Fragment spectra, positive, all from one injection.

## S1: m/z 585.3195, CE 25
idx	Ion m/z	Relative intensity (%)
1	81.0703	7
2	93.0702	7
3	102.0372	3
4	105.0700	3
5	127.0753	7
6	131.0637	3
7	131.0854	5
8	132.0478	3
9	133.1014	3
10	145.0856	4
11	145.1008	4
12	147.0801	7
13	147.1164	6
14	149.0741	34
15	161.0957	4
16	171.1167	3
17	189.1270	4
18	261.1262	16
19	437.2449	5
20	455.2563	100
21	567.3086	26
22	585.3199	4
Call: Mass differences fit H2O to 567.3086. Low-mass fragments fit 147.1164 C11H15+, 131.0854 C10H11+, 127.0753 C7H11O2+, 93.0702 C7H9+, 81.0703 C6H9+. Ranked ion formulas (unconfirmed): C29H49N2O8S+ (100% of fragment height).

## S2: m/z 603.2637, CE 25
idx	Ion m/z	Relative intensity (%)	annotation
1	69.0340	100	C4H5O+
2	87.0445	3
3	155.0700	53	C8H11O3+
4	173.0811	4
5	241.1066	16	C12H17O5+
6	259.1166	5	C12H19O6+
7	327.1434	4
8	345.1530	4
Call: Ion C28H43O14+, likely [M+H]+ of C28H42O14; structure open.
Possible structures (probability): CC1CC(=O)OC(C)CC(=O)OC(C)CC(=O)OC(C)CC(=O)OC(C)CC(=O)OC(C)CC(=O)OC(C)CC(=O)O1 as [M+H]+, p=0.49 | CC(O)CC(=O)OC(C)CC(=O)OC(C)CC(=O)OC(C)CC(=O)OC(C)CC(=O)OC(C)CC(=O)OC(C)CC(=O)O as [M+H-H2O]+, p=0.12 | something else, p=0.39

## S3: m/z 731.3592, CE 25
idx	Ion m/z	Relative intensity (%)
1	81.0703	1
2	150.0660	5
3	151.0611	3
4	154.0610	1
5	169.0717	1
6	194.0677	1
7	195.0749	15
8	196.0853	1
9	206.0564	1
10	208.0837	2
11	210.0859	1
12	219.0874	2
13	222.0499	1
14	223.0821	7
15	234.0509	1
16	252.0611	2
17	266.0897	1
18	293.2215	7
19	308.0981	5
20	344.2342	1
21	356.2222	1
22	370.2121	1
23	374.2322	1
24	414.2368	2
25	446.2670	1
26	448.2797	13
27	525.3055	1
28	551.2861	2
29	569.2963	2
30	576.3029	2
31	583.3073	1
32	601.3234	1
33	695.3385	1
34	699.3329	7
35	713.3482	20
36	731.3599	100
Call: Mass differences fit H2O to 713.3482, CH4O to 699.3329. Low-mass fragments fit 169.0717 C6H9N4O2+, 154.0610 C6H8N3O2+, 151.0611 C6H7N4O+, 81.0703 C6H9+. Ranked ion formulas (unconfirmed): C34H48N10NaO7+ (100% of fragment height).

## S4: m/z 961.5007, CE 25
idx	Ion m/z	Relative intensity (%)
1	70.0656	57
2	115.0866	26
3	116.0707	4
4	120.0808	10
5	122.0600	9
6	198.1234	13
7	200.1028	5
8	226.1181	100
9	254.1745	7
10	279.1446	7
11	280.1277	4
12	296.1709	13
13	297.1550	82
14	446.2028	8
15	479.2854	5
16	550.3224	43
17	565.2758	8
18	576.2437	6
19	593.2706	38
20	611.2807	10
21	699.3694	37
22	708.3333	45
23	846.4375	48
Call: Low-mass fragments fit 122.0600 C7H8NO+, 120.0808 C8H10N+, 115.0866 C5H11N2O+.

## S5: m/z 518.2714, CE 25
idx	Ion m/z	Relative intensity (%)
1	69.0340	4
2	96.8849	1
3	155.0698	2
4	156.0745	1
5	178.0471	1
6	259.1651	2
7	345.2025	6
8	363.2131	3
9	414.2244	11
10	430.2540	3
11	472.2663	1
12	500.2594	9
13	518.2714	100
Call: Mass differences fit CH2O2 to 472.2663. Low-mass fragments fit 155.0698 C8H11O3+. Ranked ion formulas (unconfirmed): C23H40N3O10+ (81% of fragment height).

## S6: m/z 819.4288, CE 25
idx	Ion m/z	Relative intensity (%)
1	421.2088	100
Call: Ion formula probably C46H60N4NaO8+.

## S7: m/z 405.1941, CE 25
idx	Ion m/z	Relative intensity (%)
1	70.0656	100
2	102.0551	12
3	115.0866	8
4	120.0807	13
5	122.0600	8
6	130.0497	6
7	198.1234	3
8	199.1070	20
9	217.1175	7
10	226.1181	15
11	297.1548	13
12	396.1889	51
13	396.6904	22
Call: Low-mass fragments fit 130.0497 C5H8NO3+, 122.0600 C7H8NO+, 120.0807 C8H10N+, 115.0866 C5H11N2O+, 102.0551 C4H8NO2+.

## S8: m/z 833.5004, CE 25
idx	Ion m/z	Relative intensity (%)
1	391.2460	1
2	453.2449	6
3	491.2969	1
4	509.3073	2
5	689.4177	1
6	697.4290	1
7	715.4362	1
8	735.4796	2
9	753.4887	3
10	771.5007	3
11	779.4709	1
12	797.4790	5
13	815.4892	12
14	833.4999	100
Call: Mass differences fit H2O to 815.4892, 2 H2O to 797.4790.

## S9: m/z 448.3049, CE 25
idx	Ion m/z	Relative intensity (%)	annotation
1	55.0549	2	C4H7+
2	60.0451	3	C2H6NO+
3	67.0548	4	C5H7+
4	69.0705	3	C5H9+
5	81.0703	8	C6H9+
6	83.0859	3	C6H11+
7	85.0652	4	C5H9O+
8	93.0702	3	C7H9+
9	95.0494	3	C6H7O+
10	95.0858	9	C7H11+
11	96.0447	4	C5H6NO+
12	97.1015	2	C7H13+
13	105.0701	2	C8H9+
14	107.0857	2	C8H11+
15	109.1013	5	C8H13+
16	111.0805	9	C7H11O+
17	119.0856	3	C9H11+
18	121.1011	2	C9H13+
19	133.1010	2	C10H13+
20	135.1166	2	C10H15+
21	137.0595	2	C8H9O2+
22	147.1167	3	C11H15+
23	152.0705	2	C8H10NO2+
24	154.0861	5	C8H12NO2+
25	155.0701	2	C8H11O3+
26	175.1480	3	C13H19+
27	193.1581	2	C13H21O+
28	249.2208	5	C17H29O+
29	277.2151	1	C18H29O2+
30	293.2470	1	C19H33O2+
31	356.2205	3
32	374.2327	1	C22H32NO4+ (loss of C4H10O)
33	413.2697	2
34	430.2995	4
35	431.2798	3	C26H39O5+ (loss of NH3)
36	448.3051	100	C26H42NO5+ precursor
Call: Ion formula probably C26H42NO5+.

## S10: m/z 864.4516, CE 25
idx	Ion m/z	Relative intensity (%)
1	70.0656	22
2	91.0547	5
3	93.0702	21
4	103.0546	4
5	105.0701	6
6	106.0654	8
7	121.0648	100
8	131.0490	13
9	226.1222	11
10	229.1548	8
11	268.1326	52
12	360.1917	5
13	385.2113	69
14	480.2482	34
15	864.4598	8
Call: Low-mass fragments fit 121.0648 C8H9O+, 106.0654 C7H8N+, 105.0701 C8H9+, 93.0702 C7H9+.

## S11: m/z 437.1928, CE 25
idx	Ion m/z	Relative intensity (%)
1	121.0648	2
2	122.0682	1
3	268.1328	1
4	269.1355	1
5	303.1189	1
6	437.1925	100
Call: Ion formula probably C24H30NaO6+.

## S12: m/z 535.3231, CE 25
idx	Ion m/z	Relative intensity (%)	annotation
1	69.0340	1	C4H5O+
2	96.8846	1
3	155.0703	1	C8H11O3+
4	197.0782	6	C8H14NaO4+
5	343.2240	3	C20H32NaO3+
6	361.2346	1	C20H34NaO4+
7	499.3033	1
8	503.3177	2
9	517.3129	9	C28H46NaO7+ (loss of H2O)
10	535.3235	100	C28H48NaO8+ precursor
Call: Ion formula probably C28H48NaO8+.

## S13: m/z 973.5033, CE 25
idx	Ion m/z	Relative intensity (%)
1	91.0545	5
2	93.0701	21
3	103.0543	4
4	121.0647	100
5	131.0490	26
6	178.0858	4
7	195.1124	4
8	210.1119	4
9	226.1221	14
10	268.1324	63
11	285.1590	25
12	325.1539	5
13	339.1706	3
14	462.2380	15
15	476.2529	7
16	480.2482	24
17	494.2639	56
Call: Low-mass fragments fit 121.0647 C8H9O+, 93.0701 C7H9+.

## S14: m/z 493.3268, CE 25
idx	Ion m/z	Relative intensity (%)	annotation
1	55.0549	14	C4H7+
2	85.0652	88	C5H9O+
3	94.0655	4	C6H8N+
4	338.2690	3
5	443.2923	4
6	461.2994	4
7	475.3164	17	C27H43N2O5+ (loss of H2O)
8	493.3268	100	C27H45N2O6+ precursor
Call: Ion formula probably C27H45N2O6+.

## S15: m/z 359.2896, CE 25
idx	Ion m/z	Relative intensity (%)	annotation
1	70.0657	29	C4H8N+
2	115.0866	100	C5H11N2O+
3	116.0706	13	C5H10NO2+
4	131.0490	7	C9H7O+
5	133.0969	5	C5H13N2O2+
6	141.0655	3
7	323.2684	11	C19H35N2O2+ (loss of 2 H2O)
8	341.2791	33	C19H37N2O3+ (loss of H2O)
9	359.2895	45	C19H39N2O4+ precursor
Call: Likely 3-hydroxytetradecanoyl ornithine, CCCCCCCCCCCC(O)CC(=O)NC(CCCN)C(=O)O or a close isomer (C19H38N2O4, [M+H]+). Class: Carboxylic acids and derivatives.
Possible structures for C19H38N2O4 [M+H]+ (probability): 3-hydroxytetradecanoyl ornithine, CCCCCCCCCCCC(O)CC(=O)NC(CCCN)C(=O)O, p=0.71 | something else, p=0.29

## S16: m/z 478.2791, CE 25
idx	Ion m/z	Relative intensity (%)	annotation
1	81.0702	19	C6H9+
2	93.0701	10	C7H9+
3	95.0856	16	C7H11+
4	96.0445	15	C5H6NO+
5	109.1010	12	C8H13+
6	123.0440	35	C7H7O2+
7	147.1166	10	C11H15+
8	154.0857	16	C8H12NO2+
9	215.1784	13	C16H23+
10	248.1629	10
11	261.1841	17	C17H25O2+
12	305.2091	37
13	320.1847	15	C18H26NO4+
14	424.2481	21	C26H34NO4+ (loss of 3 H2O)
15	442.2575	85	C26H36NO5+ (loss of 2 H2O)
16	443.2421	18	C26H35O6+ (loss of H2O + NH3)
17	460.2672	100
18	478.2763	19	C26H40NO7+ precursor
Call: The ion is C26H40NO7+.
Possible structures for C26H39NO7 [M+H]+ (probability): CC(=CC(C)C(O)CC=CCCC=CC(=O)O)C(O)C(C)C(=O)CCCC1CC(=O)NC(=O)C1, p=0.19 | CC(=CC(C)CCC=CCCC=CC(=O)O)C(O)C(C)C(=O)CC(O)CC1CC(=O)NC(=O)C1, p=0.13 | CC(=CCCC(O)CCCC1=CC(=O)N(CC(=O)O)C1)CCCC(C)CC1(O)C=C(C)C(=O)O1, p=0.05 | CCC=CCC1C(CC(=O)CCCCCCCCC(=O)O)OC2(O)CC13C(=CC2=O)NCC3O, p=0.05 | something else, p=0.58
